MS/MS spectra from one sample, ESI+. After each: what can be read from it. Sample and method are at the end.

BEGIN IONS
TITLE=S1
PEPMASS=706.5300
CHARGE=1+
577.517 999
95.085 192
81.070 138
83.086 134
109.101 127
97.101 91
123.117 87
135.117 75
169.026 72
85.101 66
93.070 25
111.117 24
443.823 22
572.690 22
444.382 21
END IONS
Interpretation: Tentative composition C38H75NO8P+. The selected precursor is its M+2 isotope peak. Retention time: 5.9 min.

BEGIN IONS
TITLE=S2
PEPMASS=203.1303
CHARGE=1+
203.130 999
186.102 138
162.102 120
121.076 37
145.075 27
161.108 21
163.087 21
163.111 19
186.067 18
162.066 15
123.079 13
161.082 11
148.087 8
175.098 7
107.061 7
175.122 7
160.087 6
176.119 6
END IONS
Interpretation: Tentative composition C11H15N4+. Retention time: 7.7 min.
Annotated peaks: 107.061: C6H7N2+ (loss of C5H8N2); 121.076: C7H9N2+ (loss of C4H6N2); 145.075: C9H9N2+ (loss of C2H6N2); 148.087: C8H10N3+ (loss of C3H5N); 160.087: C9H10N3+ (loss of C2H5N); 161.082: C8H9N4+ (loss of C3H6); 161.108: C10H13N2+ (loss of CH2N2); 162.102: C9H12N3+ (loss of C2H3N); 163.111: C9H13N3+•; 175.098: C9H11N4+ (loss of C2H4); 176.119: C10H14N3+ (loss of HCN); 186.102: C11H12N3+ (loss of NH3); 203.130: C11H15N4+ precursor

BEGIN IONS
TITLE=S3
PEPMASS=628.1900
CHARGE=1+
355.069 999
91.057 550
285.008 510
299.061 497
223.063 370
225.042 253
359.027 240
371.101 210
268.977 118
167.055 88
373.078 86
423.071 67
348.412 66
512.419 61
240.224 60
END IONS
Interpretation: Reads as siloxane background ion. Retention time: 5.8 min.

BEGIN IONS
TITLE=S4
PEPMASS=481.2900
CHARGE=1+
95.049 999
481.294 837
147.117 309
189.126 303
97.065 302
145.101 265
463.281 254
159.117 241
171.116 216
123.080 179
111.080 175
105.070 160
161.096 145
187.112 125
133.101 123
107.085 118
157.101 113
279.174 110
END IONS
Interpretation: Candidate ion formulas, none certain: C25H41N2O7+ (96% of fragment height); C23H46O8P+ (96% of fragment height). Under C25H41N2O7+: fragments: 463.281 C25H39N2O6+, 189.126 C13H17O+, 187.112 C13H15O+, 171.116 C13H15+, 161.096 C11H13O+, 159.117 C12H15+, 157.101 C12H13+, 147.117 C11H15+, 145.101 C11H13+, 133.101 C10H13+, 123.080 C8H11O+, 111.080 C7H11O+, 107.085 C8H11+, 105.070 C8H9+, 97.065 C6H9O+, 95.049 C6H7O+. Retention time: 3.7 min.

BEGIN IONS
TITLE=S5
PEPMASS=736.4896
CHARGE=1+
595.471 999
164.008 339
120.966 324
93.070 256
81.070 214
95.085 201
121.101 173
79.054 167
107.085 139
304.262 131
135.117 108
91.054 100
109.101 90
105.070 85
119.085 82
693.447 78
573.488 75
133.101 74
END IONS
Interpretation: A weak lead: PE 36:6, C41H70NO8P, [M+H]+. Retention time: 7.7 min.
Annotated peaks: 79.054: C6H7+; 81.070: C6H9+; 91.054: C7H7+; 93.070: C7H9+; 95.085: C7H11+; 105.070: C8H9+; 107.085: C8H11+; 109.101: C8H13+; 119.085: C9H11+; 121.101: C9H13+; 133.101: C10H13+; 135.117: C10H15+; 304.262: C20H34NO+; 573.488: C37H65O4+; 595.471: C39H63O4+; 693.447: C39H66O8P+ (loss of C2H5N)

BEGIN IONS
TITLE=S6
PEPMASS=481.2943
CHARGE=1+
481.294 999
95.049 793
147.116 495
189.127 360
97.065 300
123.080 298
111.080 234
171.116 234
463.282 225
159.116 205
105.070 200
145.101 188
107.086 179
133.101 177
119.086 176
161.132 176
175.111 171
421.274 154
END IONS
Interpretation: [M+H-2H2O]+ of C30H44O7; probably Cucurbitacin D, CC(C)(O)C=CC(=O)C(C)(O)C1C(O)CC2(C)C3CC=C4C(CC(O)C(=O)C4(C)C)C3(C)C(=O)CC12C or a near isomer. Likely class: Steroids and steroid derivatives. Retention time: 4.4 min.
Candidates, with the chance of each: Cucurbitacin D, CC(C)(O)C=CC(=O)C(C)(O)C1C(O)CC2(C)C3CC=C4C(CC(O)C(=O)C4(C)C)C3(C)C(=O)CC12C as [M+H-2H2O]+ (18%); C=C(C)C=CC(=O)C(C)(O)C1C(O)CC2(C)C3CC=C4C(CC(O)C(=O)C4(C)C)C3(C)C(=O)CC12C as [M+H-H2O]+ (13%); something else (69%)
Annotated peaks: 95.049: C6H7O+; 97.065: C6H9O+; 105.070: C8H9+; 107.086: C8H11+; 111.080: C7H11O+; 119.086: C9H11+; 123.080: C8H11O+; 133.101: C10H13+; 145.101: C11H13+; 147.116: C11H15+; 159.116: C12H15+; 161.132: C12H17+; 171.116: C13H15+; 175.111: C12H15O+; 189.127: C13H17O+; 421.274: C28H37O3+ (loss of C2H4O2); 463.282: C30H39O4+ (loss of H2O); 481.294: C30H41O5+ precursor

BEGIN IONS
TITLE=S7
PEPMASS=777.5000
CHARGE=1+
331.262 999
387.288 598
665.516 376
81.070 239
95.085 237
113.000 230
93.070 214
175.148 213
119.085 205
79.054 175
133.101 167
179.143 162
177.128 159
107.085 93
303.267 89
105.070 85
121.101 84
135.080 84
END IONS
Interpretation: Small ions: 133.101 C10H13+, 121.101 C9H13+, 119.085 C9H11+, 107.085 C8H11+, 105.070 C8H9+, 95.085 C7H11+, 93.070 C7H9+, 81.070 C6H9+, 79.054 C6H7+. Retention time: 6.0 min.

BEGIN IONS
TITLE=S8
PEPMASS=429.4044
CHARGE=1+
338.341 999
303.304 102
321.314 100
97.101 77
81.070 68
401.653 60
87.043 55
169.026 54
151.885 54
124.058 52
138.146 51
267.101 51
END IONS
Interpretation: Ion formula C25H53N2O3+; adduct and structure open. This scan alone may not settle the call. Retention time: 5.8 min.
Annotated peaks: 81.070: C6H9+; 87.043: C4H7O2+; 97.101: C7H13+; 303.304: C22H39+; 321.314: C22H41O+; 338.341: C22H44NO+ (loss of C3H9NO2)

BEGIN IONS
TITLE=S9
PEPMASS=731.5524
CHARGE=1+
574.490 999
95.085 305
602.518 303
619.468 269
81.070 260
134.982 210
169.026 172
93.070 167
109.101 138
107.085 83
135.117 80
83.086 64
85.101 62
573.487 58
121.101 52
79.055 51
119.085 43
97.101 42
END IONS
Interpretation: Small ions: 135.117 C10H15+, 121.101 C9H13+, 109.101 C8H13+, 107.085 C8H11+, 95.085 C7H11+, 93.070 C7H9+, 85.101 C6H13+, 83.086 C6H11+, 81.070 C6H9+, 79.055 C6H7+. Retention time: 6.5 min.

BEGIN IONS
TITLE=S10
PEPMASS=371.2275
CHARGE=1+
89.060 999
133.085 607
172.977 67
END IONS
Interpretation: Tentative composition C16H35O9+. Retention time: 2.0 min.
Annotated peaks: 89.060: C4H9O2+; 133.085: C6H13O3+

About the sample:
Organism or sample type: Cucumis melo
Acquired on: Q Exactive
Sample: time: 5 days; treatment: Bacillus velezensis FZB42; material: root, start section; genotype: pps mutant
Data set: bacterized roots
Accession: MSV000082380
